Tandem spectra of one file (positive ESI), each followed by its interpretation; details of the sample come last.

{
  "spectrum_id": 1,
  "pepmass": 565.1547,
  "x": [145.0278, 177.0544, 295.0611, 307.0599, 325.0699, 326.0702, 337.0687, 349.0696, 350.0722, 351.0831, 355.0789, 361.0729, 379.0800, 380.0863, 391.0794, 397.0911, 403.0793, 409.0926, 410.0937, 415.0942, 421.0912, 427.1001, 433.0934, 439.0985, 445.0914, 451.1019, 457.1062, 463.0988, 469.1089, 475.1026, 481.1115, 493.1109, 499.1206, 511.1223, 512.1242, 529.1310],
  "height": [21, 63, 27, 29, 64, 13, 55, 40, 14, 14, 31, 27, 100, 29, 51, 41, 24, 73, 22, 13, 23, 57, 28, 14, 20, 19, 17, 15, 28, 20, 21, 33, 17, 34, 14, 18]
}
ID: Precursor loses 2 H2O to 529.1310, 3 H2O to 511.1223. Composition C26H29O14+; not identified further. Observed at 3.4 min.

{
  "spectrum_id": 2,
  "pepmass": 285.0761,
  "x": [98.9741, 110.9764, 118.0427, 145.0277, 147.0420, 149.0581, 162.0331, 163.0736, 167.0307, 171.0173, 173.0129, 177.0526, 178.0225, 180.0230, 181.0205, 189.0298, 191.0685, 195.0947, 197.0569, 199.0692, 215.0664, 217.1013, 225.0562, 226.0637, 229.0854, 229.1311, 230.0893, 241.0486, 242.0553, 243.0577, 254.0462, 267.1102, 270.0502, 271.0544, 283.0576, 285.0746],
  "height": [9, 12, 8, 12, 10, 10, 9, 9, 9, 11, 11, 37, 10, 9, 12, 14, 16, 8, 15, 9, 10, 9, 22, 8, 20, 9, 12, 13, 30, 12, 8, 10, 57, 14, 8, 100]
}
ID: Precursor loses C2H4O2 to 225.0562. Composition C16H13O5+; not identified further. Observed at 3.5 min.

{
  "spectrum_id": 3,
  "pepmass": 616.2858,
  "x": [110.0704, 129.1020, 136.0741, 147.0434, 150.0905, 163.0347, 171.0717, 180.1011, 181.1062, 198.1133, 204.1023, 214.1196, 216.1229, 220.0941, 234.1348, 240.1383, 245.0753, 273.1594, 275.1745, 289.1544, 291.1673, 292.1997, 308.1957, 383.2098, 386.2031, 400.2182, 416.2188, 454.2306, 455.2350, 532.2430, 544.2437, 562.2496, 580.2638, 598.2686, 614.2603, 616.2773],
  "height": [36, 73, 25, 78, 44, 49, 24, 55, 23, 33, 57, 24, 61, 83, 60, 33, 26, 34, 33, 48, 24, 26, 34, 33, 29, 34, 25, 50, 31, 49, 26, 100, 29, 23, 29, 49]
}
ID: Precursor loses 2 H2O to 580.2638, C6H10O5 to 454.2306. Likely formula C31H41N3O10 ([M+H]+, ion C31H42N3O10+). Observed at 3.6 min.
Ranked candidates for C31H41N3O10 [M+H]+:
- O=C(C=Cc1ccc(O)cc1)NCCCN(CCCCNCC(=O)C(O)C(O)C(O)CO)C(=O)C=Cc1ccc(O)c(O)c1 (in silico) (12%)
- none of these (88%)

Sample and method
Source given for the study: Mus musculus
Instrument: maXis
Preparation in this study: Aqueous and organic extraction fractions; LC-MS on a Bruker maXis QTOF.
Material: chow diet
Extract: aqueous
Dataset: Mouse dataset
Accession: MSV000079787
